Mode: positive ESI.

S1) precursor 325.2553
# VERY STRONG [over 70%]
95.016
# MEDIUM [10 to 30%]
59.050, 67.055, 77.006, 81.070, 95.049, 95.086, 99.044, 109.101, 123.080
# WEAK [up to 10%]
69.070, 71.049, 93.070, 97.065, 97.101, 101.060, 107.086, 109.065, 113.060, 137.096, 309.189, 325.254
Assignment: By mass alone: 109.101 C8H13+, 107.086 C8H11+, 97.101 C7H13+, 95.086 C7H11+, 93.070 C7H9+, 81.070 C6H9+, 71.049 C4H7O+, 69.070 C5H9+, 67.055 C5H7+, 59.050 C3H7O+. Elutes at 3.4 min.

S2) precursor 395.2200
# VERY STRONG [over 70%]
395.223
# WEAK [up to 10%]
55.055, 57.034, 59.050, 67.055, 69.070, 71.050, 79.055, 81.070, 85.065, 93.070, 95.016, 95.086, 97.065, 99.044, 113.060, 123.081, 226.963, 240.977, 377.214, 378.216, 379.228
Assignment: By mass alone: 123.081 C8H11O+, 95.086 C7H11+, 93.070 C7H9+, 85.065 C5H9O+, 81.070 C6H9+, 79.055 C6H7+, 71.050 C4H7O+, 69.070 C5H9+, 67.055 C5H7+, 59.050 C3H7O+, 57.034 C3H5O+, 55.055 C4H7+. Elutes at 3.4 min.

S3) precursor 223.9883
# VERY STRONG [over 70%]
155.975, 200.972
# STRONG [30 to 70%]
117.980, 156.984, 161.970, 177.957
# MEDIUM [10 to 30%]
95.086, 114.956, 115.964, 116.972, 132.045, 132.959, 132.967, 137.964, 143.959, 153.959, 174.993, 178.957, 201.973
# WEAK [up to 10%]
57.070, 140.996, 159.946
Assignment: Likely inorganic or metal-containing ion. Confidence 0.80. Elutes at 3.4 min.

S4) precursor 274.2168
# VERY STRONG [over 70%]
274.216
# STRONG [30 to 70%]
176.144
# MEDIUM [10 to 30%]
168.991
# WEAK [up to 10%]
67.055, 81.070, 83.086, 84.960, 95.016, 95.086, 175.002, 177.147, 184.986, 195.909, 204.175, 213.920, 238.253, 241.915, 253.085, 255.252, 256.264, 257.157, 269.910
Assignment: Likely formula C18H27NO ([M+H]+, ion C18H28NO+). Confidence 0.83. Elutes at 3.5 min.
Annotated peaks: 67.055 C5H7+; 81.070 C6H9+; 83.086 C6H11+; 95.086 C7H11+; 176.144 C12H18N+ (loss of C6H10O); 204.175 C14H22N+ (loss of C4H6O); 274.216 C18H28NO+ (precursor)

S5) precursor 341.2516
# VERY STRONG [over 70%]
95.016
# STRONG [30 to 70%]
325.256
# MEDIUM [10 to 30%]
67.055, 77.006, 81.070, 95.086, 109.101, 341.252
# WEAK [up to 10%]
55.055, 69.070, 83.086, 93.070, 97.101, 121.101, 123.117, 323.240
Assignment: Tentative formulas, best first: C20H37O2S+ (94% of fragment height). Under C20H37O2S+: main product ions: 323.240 C20H35OS+, 123.117 C9H15+, 121.101 C9H13+, 109.101 C8H13+, 97.101 C7H13+, 95.086 C7H11+, 95.016 C2H7O2S+, 93.070 C7H9+, 83.086 C6H11+, 81.070 C6H9+, 77.006 C2H5OS+, 69.070 C5H9+, 67.055 C5H7+, 55.055 C4H7+. Elutes at 3.5 min.

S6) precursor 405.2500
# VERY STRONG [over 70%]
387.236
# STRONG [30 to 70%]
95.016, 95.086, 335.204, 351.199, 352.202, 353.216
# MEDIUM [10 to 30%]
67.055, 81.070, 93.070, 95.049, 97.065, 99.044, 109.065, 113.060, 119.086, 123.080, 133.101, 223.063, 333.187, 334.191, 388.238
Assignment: By mass alone: 133.101 C10H13+, 119.086 C9H11+, 95.086 C7H11+, 93.070 C7H9+, 81.070 C6H9+, 67.055 C5H7+. Elutes at 3.5 min.

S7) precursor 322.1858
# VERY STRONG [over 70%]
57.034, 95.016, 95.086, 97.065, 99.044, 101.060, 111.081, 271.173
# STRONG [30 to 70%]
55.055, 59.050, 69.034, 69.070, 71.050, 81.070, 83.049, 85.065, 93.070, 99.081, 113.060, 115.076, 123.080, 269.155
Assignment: Likely formula C14H24O7 ([M+NH4]+, ion C14H28NO7+). This scan alone may not settle the call. Confidence 0.71. Elutes at 3.5 min.
Annotated peaks: 55.055 C4H7+; 57.034 C3H5O+; 59.050 C3H7O+; 69.034 C4H5O+; 69.070 C5H9+; 71.050 C4H7O+; 81.070 C6H9+; 83.049 C5H7O+; 85.065 C5H9O+; 93.070 C7H9+; 95.086 C7H11+; 97.065 C6H9O+; 99.044 C5H7O2+; 99.081 C6H11O+; 101.060 C5H9O2+; 111.081 C7H11O+; 113.060 C6H9O2+; 115.076 C6H11O2+; 123.080 C8H11O+

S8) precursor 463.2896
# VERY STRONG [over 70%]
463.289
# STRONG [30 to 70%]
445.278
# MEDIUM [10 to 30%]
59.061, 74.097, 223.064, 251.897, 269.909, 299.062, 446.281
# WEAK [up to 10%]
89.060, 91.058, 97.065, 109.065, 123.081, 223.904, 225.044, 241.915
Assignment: Precursor loses H2O to 445.278. By mass alone: 89.060 C4H9O2+, 74.097 C4H12N+, 59.061 C2H7N2+. Elutes at 3.5 min.

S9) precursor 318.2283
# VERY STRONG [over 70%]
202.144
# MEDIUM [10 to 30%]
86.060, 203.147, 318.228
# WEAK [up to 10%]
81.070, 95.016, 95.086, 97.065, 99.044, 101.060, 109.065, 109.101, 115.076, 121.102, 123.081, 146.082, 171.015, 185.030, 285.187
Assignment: Best ion formula, uncertain: C16H32NO5+. The call may need more than this one scan. Confidence 0.68. Elutes at 3.5 min.
Annotated peaks: 81.070 C6H9+; 86.060 C4H8NO+; 95.086 C7H11+; 97.065 C6H9O+; 99.044 C5H7O2+; 101.060 C5H9O2+; 109.065 C7H9O+; 109.101 C8H13+; 115.076 C6H11O2+; 121.102 C9H13+; 123.081 C8H11O+; 146.082 C6H12NO3+; 202.144 C10H20NO3+; 318.228 C16H32NO5+ (precursor)

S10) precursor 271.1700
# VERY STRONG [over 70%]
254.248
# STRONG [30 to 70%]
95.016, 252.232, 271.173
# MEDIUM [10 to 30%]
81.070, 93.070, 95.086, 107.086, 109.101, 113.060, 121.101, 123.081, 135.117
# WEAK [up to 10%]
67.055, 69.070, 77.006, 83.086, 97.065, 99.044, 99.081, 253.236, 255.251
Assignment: By mass alone: 135.117 C10H15+, 121.101 C9H13+, 109.101 C8H13+, 107.086 C8H11+, 95.086 C7H11+, 93.070 C7H9+, 83.086 C6H11+, 81.070 C6H9+, 69.070 C5H9+, 67.055 C5H7+. Elutes at 3.5 min.

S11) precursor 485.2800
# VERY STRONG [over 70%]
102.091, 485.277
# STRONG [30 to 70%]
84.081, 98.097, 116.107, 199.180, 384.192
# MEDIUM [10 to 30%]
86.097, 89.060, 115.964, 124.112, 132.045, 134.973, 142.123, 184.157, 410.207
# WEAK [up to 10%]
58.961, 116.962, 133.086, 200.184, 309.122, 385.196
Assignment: By mass alone: 142.123 C8H16NO+, 133.086 C6H13O3+, 124.112 C8H14N+, 98.097 C6H12N+, 89.060 C4H9O2+, 86.097 C5H12N+, 84.081 C5H10N+. Commonly read as 89.060 (polyethylene glycol unit), 84.081 (lysine or pipecolate immonium), though other structures fit. Elutes at 3.5 min.

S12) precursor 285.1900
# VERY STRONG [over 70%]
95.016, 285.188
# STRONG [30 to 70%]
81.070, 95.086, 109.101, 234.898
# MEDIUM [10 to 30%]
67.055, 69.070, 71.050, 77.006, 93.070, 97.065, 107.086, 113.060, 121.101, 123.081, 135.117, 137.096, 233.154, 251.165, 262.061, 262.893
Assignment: By mass alone: 135.117 C10H15+, 121.101 C9H13+, 109.101 C8H13+, 107.086 C8H11+, 95.086 C7H11+, 93.070 C7H9+, 81.070 C6H9+, 71.050 C4H7O+, 69.070 C5H9+, 67.055 C5H7+. Elutes at 3.6 min.

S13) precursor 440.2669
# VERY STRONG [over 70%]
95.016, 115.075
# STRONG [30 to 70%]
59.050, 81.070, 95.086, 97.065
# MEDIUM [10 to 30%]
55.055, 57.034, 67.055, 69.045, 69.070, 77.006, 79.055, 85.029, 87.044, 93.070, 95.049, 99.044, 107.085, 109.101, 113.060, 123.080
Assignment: Tentative formulas, best first: C20H42NO7S+ (96% of fragment height). By mass alone: 109.101 C8H13+, 107.085 C8H11+, 95.086 C7H11+, 95.049 C6H7O+, 93.070 C7H9+, 87.044 C4H7O2+, 85.029 C4H5O2+, 81.070 C6H9+, 79.055 C6H7+, 69.070 C5H9+, 69.045 C3H5N2+, 67.055 C5H7+, 59.050 C3H7O+, 57.034 C3H5O+, 55.055 C4H7+. Elutes at 3.6 min.

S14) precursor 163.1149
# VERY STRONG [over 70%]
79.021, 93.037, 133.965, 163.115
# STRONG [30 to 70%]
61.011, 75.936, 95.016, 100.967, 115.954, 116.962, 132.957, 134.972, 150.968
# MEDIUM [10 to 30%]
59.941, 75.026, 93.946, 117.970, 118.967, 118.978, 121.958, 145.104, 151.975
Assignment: Likely formula C8H18OS ([M+H]+, ion C8H19OS+). Some main peaks are unassigned, so the spectrum may be mixed. Elutes at 3.6 min.

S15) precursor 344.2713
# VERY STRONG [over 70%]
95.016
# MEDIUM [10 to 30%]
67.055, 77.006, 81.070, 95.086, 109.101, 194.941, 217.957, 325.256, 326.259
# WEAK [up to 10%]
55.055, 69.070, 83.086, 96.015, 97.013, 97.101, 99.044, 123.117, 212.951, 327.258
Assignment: By mass alone: 123.117 C9H15+, 109.101 C8H13+, 97.101 C7H13+, 95.086 C7H11+, 83.086 C6H11+, 81.070 C6H9+, 69.070 C5H9+, 67.055 C5H7+, 55.055 C4H7+. Elutes at 3.6 min.

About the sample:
Acquired on: Q Exactive
Preparation in this study: Thermo Vanquish UHPLC coupled to Q Exactive, data-dependent acquisition, positive ionisation mode.
Method: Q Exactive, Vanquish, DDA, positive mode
Project: cyclic peptide 94NPD2 - positive mode
Keywords: gnps
